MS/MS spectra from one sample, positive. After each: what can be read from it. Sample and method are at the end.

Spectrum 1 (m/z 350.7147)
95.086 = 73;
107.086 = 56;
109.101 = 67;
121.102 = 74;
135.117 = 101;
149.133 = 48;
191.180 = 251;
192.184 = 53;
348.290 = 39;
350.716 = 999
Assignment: By mass alone: 149.133 C11H17+, 135.117 C10H15+, 121.102 C9H13+, 109.101 C8H13+, 107.086 C8H11+, 95.086 C7H11+. RT 10.8 min.

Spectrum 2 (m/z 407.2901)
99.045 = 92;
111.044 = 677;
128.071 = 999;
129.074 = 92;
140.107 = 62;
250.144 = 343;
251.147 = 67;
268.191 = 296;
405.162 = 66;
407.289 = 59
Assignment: Tentatively Ypaoamide B, COC(=CC(=O)N1C(=O)C=CC1CC(C)C)CCNC(=O)CCCCC(C)(C)C (C23H38N2O4, [M+H]+). Likely class: Carboxylic acids and derivatives. RT 10.8 min.
Ranked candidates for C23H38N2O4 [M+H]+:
0.59 Ypaoamide B, COC(=CC(=O)N1C(=O)C=CC1CC(C)C)CCNC(=O)CCCCC(C)(C)C
0.41 none of these
Annotated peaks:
99.045: C5H7O2+
111.044: C6H7O2+
128.071: C6H10NO2+
140.107: C8H14NO+
250.144: C14H20NO3+
268.191: C15H26NO3+
407.289: precursor

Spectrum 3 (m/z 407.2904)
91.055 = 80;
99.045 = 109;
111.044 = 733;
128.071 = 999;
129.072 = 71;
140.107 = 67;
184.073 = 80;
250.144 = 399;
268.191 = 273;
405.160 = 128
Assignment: Tentatively Ypaoamide B, COC(=CC(=O)N1C(=O)C=CC1CC(C)C)CCNC(=O)CCCCC(C)(C)C (C23H38N2O4, [M+H]+). Likely class: Carboxylic acids and derivatives. RT 10.8 min.
Ranked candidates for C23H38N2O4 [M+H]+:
0.59 Ypaoamide B, COC(=CC(=O)N1C(=O)C=CC1CC(C)C)CCNC(=O)CCCCC(C)(C)C
0.41 none of these
Annotated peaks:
91.055: C7H7+
99.045: C5H7O2+
111.044: C6H7O2+
128.071: C6H10NO2+
140.107: C8H14NO+
250.144: C14H20NO3+
268.191: C15H26NO3+

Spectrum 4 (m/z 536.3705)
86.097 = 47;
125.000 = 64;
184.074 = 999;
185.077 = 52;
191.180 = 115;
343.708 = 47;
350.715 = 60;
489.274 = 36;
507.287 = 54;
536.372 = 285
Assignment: C27H55NO7P+; most likely C27H54NO7P as [M+H]+. No structure assigned. Likely class: Glycerophospholipids. RT 10.8 min.
Annotated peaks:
86.097: C5H12N+
125.000: C2H6O4P+
184.074: C5H15NO4P+
536.372: precursor

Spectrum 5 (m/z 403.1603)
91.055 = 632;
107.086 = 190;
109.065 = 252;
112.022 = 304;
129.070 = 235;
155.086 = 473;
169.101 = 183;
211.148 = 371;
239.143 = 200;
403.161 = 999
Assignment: Tentatively Isoconulothiazole B, CC(=CC(C)CCC(=CCl)Cc1ccccc1)C(=O)NC(C)c1nccs1 (C22H27ClN2OS, [M+H]+). RT 10.9 min.
Ranked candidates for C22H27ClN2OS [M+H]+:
0.60 Isoconulothiazole B, CC(=CC(C)CCC(=CCl)Cc1ccccc1)C(=O)NC(C)c1nccs1
0.40 none of these
Annotated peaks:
91.055: C7H7+
107.086: C8H11+
109.065: C7H9O+
112.022: C5H6NS+
129.070: C10H9+
155.086: C12H11+
169.101: C13H13+
211.148: C16H19+
239.143: C17H19O+
403.161: precursor

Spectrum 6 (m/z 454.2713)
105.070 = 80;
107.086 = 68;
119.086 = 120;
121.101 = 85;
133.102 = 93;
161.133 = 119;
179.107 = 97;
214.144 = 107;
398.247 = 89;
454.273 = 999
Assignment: By mass alone: 161.133 C12H17+, 133.102 C10H13+, 121.101 C9H13+, 119.086 C9H11+, 107.086 C8H11+, 105.070 C8H9+. Formula candidates: C24H41NO5P+ 0.18. RT 10.9 min.

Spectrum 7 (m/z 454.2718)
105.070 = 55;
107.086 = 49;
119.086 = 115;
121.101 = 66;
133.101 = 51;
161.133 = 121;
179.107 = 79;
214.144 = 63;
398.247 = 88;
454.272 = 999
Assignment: Formula candidates: C24H41NO5P+ 0.54; C23H40N3O4S+ 0.28; C26H36N3O4+ 0.08. If right, neutral C24H40NO5P, [M+H]+. Assuming C24H41NO5P+: fragment formulas: 398.247 C21H37NO4P+, 179.107 C11H15O2+, 161.133 C12H17+, 133.101 C10H13+, 121.101 C9H13+, 119.086 C9H11+, 107.086 C8H11+, 105.070 C8H9+. RT 10.9 min.

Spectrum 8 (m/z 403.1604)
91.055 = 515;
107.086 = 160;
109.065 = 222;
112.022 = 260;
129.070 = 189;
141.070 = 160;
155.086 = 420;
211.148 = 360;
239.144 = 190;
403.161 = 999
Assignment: Tentatively Isoconulothiazole B, CC(=CC(C)CCC(=CCl)Cc1ccccc1)C(=O)NC(C)c1nccs1 (C22H27ClN2OS, [M+H]+). RT 11.0 min.
Ranked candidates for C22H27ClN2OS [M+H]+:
0.60 Isoconulothiazole B, CC(=CC(C)CCC(=CCl)Cc1ccccc1)C(=O)NC(C)c1nccs1
0.40 none of these
Annotated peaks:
91.055: C7H7+
107.086: C8H11+
109.065: C7H9O+
112.022: C5H6NS+
129.070: C10H9+
141.070: C11H9+
155.086: C12H11+
211.148: C16H19+
239.144: C17H19O+
403.161: precursor

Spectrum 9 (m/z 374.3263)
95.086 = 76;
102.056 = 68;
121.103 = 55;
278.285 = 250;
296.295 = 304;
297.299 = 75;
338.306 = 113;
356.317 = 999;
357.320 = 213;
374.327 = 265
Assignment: A weak lead: Cer 21:0;O3, C21H43NO4, [M+H]+. RT 11.0 min.
Annotated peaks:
95.086: C7H11+
102.056: C4H8NO2+
278.285: C19H36N+
296.295: C19H38NO+
338.306: C21H40NO2+
356.317: C21H42NO3+
374.327: precursor

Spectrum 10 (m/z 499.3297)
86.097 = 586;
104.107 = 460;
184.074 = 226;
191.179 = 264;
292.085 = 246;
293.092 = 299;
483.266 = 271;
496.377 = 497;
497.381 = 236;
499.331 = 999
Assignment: By mass alone: 104.107 C5H14NO+, 86.097 C5H12N+. RT 11.0 min.

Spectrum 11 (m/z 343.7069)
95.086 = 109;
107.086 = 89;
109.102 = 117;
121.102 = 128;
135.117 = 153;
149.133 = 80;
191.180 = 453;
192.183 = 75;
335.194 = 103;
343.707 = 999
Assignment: By mass alone: 135.117 C10H15+, 121.102 C9H13+, 109.102 C8H13+, 107.086 C8H11+, 95.086 C7H11+. RT 11.0 min.

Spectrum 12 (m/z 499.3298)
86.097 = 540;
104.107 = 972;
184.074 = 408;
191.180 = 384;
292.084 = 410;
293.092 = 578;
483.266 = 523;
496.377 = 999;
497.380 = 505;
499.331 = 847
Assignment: By mass alone: 104.107 C5H14NO+, 86.097 C5H12N+. RT 11.0 min.

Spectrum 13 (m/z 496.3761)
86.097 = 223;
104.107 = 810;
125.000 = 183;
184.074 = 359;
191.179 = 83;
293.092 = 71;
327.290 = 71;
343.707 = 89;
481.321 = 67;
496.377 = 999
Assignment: Probably LPC O-17:0, C25H54NO6P, as [M+H]+. RT 11.0 min.
Annotated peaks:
86.097: C5H12N+
104.107: C5H14NO+
125.000: C2H6O4P+
184.074: C5H15NO4P+
327.290: C20H39O3+
496.377: precursor

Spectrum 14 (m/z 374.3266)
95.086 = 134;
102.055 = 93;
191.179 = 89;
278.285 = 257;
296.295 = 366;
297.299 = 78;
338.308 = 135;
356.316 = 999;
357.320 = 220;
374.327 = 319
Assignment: A weak lead: Cer 21:0;O3, C21H43NO4, [M+H]+. RT 11.0 min.
Annotated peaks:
95.086: C7H11+
102.055: C4H8NO2+
278.285: C19H36N+
296.295: C19H38NO+
338.308: C21H40NO2+
356.316: C21H42NO3+
374.327: precursor

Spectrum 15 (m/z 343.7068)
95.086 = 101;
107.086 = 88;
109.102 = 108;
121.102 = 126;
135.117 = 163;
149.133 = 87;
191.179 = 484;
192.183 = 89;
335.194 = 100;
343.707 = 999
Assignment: By mass alone: 135.117 C10H15+, 121.102 C9H13+, 109.102 C8H13+, 107.086 C8H11+, 95.086 C7H11+. RT 11.0 min.

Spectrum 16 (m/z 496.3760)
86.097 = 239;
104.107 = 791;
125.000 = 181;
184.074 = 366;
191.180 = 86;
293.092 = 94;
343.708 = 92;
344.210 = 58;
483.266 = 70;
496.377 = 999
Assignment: A weak lead: LPC O-17:0, C25H54NO6P, [M+H]+. RT 11.1 min.
Annotated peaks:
86.097: C5H12N+
104.107: C5H14NO+
125.000: C2H6O4P+
184.074: C5H15NO4P+
496.377: precursor

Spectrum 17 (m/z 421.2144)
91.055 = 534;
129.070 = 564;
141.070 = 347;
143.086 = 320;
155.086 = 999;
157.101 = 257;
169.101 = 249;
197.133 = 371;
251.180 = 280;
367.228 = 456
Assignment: By mass alone: 169.101 C13H13+, 157.101 C12H13+, 155.086 C12H11+, 143.086 C11H11+, 141.070 C11H9+, 129.070 C10H9+, 91.055 C7H7+. Formula candidates: C22H33N2O4S+ 0.38; C25H29N2O4+ 0.16. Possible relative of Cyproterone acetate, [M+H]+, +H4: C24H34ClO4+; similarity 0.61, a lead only. RT 11.1 min.

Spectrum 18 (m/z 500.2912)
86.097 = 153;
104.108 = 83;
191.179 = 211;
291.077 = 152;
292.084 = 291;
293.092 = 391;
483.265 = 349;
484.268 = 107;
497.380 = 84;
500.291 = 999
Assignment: Neutral losses: NH3 to 483.265. Formula candidates: C31H38N3O3+ 0.59. Assuming C31H38N3O3+: peaks explained: 483.265 C31H35N2O3+, 293.092 C17H13N2O3+, 291.077 C17H11N2O3+, 104.108 C5H14NO+, 86.097 C5H12N+. RT 11.1 min.

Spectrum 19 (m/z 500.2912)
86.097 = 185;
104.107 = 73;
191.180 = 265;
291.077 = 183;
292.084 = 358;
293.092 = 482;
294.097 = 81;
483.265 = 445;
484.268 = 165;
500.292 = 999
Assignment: Neutral losses: NH3 to 483.265. By mass alone: 104.107 C5H14NO+, 86.097 C5H12N+. Formula candidates: C31H38N3O3+ 0.40. RT 11.1 min.

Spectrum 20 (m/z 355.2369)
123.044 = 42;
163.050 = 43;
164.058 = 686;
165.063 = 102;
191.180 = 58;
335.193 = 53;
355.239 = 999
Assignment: Formula candidates: C22H31N2O2+ 0.44. RT 11.1 min.

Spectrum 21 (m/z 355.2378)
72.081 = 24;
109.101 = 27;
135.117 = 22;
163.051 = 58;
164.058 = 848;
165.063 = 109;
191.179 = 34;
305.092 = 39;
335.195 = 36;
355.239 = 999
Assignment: Formula candidates: C22H31N2O2+ 0.62. If right, neutral C22H30N2O2, [M+H]+. RT 11.2 min.

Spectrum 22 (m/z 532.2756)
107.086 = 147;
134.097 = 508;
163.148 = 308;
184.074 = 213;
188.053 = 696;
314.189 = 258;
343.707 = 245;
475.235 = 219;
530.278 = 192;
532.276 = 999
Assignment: By mass alone: 163.148 C12H19+, 134.097 C9H12N+, 107.086 C8H11+. RT 11.2 min.

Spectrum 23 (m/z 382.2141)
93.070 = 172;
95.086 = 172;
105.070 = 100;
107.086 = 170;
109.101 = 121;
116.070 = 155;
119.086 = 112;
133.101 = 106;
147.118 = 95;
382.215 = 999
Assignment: Formula candidates: C20H33NO4P+ 0.61; C22H28N3O3+ 0.09. If right, neutral C20H32NO4P, [M+H]+. Assuming C20H33NO4P+: assigned ions: 147.118 C11H15+, 133.101 C10H13+, 119.086 C9H11+, 109.101 C8H13+, 107.086 C8H11+, 105.070 C8H9+, 95.086 C7H11+, 93.070 C7H9+. RT 11.2 min.

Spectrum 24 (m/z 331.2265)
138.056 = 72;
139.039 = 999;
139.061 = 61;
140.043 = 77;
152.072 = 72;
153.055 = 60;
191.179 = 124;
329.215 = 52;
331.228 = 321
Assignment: C21H31O3+; most likely C21H30O3 as [M+H]+. No structure assigned. RT 11.2 min.
Annotated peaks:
139.039: C7H7O3+
153.055: C8H9O3+
331.228: precursor

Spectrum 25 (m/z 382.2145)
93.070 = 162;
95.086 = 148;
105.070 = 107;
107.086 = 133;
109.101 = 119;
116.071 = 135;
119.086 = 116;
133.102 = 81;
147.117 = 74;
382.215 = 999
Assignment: By mass alone: 147.117 C11H15+, 133.102 C10H13+, 119.086 C9H11+, 116.071 C5H10NO2+, 109.101 C8H13+, 107.086 C8H11+, 105.070 C8H9+, 95.086 C7H11+, 93.070 C7H9+. Formula candidates: C20H33NO4P+ 0.50. RT 11.2 min.

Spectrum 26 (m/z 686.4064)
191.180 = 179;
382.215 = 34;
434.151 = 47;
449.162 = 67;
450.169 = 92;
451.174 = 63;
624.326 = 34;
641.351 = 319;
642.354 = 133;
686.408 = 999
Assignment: Neutral losses: C2H7N to 641.351. RT 11.3 min.

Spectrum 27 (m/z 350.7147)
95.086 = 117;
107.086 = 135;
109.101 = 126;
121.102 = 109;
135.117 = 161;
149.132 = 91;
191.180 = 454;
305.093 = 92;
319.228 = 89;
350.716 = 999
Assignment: By mass alone: 149.132 C11H17+, 135.117 C10H15+, 121.102 C9H13+, 109.101 C8H13+, 107.086 C8H11+, 95.086 C7H11+. RT 11.3 min.

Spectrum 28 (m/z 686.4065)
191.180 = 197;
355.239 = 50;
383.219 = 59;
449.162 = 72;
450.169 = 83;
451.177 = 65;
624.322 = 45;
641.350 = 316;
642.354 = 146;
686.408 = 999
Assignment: Neutral losses: C2H7N to 641.350. RT 11.3 min.

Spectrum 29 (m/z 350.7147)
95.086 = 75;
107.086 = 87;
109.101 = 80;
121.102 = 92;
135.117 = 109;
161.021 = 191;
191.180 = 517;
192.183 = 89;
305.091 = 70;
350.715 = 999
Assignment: By mass alone: 135.117 C10H15+, 121.102 C9H13+, 109.101 C8H13+, 107.086 C8H11+, 95.086 C7H11+. RT 11.4 min.

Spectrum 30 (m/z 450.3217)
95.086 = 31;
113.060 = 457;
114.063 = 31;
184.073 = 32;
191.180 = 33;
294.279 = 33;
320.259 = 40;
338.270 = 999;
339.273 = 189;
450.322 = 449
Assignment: Tentative composition C26H44NO5+. RT 11.4 min.
Annotated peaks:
113.060: C6H9O2+
338.270: C20H36NO3+
450.322: precursor

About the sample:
Organism or sample type: Smenospongia (sponge)
Preparation in this study: Freeze-dried sponge tissue extracted in dichloromethane-methanol 1:1, resuspended in methanol; C18 reversed-phase UPLC, Bruker ImpactII Qq-TOF, positive ESI, data-dependent MS/MS.
Method: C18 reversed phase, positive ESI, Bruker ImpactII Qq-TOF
Setting: Florida Keys
Extract: dichloromethane-methanol (1:1)
Material: frozen sponge tissue
Project: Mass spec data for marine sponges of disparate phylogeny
